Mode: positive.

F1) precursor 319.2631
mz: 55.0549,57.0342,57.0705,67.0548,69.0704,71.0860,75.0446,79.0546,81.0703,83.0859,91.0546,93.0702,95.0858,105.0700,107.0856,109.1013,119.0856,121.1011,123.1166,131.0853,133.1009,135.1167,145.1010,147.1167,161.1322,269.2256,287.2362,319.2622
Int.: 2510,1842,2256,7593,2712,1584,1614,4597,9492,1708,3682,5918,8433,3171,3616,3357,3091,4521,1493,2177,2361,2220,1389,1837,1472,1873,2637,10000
ion: C4H7+,C3H5O+,C4H9+,C5H7+,C5H9+,C5H11+,C3H7O2+,C6H7+,C6H9+,C6H11+,C7H7+,C7H9+,C7H11+,C8H9+,C8H11+,C8H13+,C9H11+,C9H13+,C9H15+,C10H11+,C10H13+,C10H15+,C11H13+,C11H15+,C12H17+,C20H29+ (CH6O2 lost),C20H31O+ (CH4O lost),precursor
ID: A weak lead: FA 20:3;O methyl ester, C21H36O3, [M+H-H2O]+. Retention time: 4 s.

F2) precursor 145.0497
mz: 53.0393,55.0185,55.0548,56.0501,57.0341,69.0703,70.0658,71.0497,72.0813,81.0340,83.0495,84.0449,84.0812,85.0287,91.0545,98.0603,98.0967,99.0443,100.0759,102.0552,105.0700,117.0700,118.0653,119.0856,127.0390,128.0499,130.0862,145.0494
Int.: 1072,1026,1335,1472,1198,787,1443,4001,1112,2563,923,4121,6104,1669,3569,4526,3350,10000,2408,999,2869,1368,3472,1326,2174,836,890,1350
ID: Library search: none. No formula scored well. Precursor loses H2O to 127.0390, CH2O2 to 99.0443, CH2O2 + H2O to 81.0340, C2H2O3 to 71.0497. Small ions: 99.0443 C5H7O2+, 91.0545 C7H7+, 85.0287 C4H5O2+, 84.0449 C4H6NO+, 83.0495 C5H7O+, 81.0340 C5H5O+, 71.0497 C4H7O+, 69.0703 C5H9+, 57.0341 C3H5O+, 55.0548 C4H7+, 55.0185 C3H3O+, 53.0393 C4H5+. Possible markers: 91.0545 (benzyl or tropylium), 84.0449 (glutamate or glutamine fragment). Retention time: 4 s.

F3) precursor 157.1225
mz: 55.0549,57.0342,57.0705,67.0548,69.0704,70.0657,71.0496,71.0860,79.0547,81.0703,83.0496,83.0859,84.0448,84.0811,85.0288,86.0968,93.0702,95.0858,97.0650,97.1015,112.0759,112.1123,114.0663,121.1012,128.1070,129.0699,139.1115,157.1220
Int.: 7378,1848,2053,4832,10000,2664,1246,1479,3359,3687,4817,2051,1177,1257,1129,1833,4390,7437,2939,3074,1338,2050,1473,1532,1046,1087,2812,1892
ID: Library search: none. No formula scored well. Precursor loses H2O to 139.1115, 2 H2O to 121.1012, C2H4O2 to 97.1015. Small ions: 114.0663 C4H8N3O+, 112.1123 C7H14N+, 97.1015 C7H13+, 97.0650 C6H9O+, 95.0858 C7H11+, 86.0968 C5H12N+, 85.0288 C4H5O2+, 84.0811 C5H10N+, 84.0448 C4H6NO+, 83.0859 C6H11+, 83.0496 C5H7O+, 81.0703 C6H9+, 71.0860 C5H11+, 71.0496 C4H7O+, 69.0704 C5H9+, 67.0548 C5H7+, 57.0705 C4H9+, 57.0342 C3H5O+, 55.0549 C4H7+. Possible markers: 86.0968 (leucine or isoleucine immonium). Retention time: 4 s.

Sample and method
Organism or sample type: Mus musculus
Acquired on: Q Exactive Plus
Sample: health: acute Chagas disease (T. cruzi infected); treatment: benznidazole; time: 10 days of treatment; material: large intestine tissue; intestine segment position: A
Title: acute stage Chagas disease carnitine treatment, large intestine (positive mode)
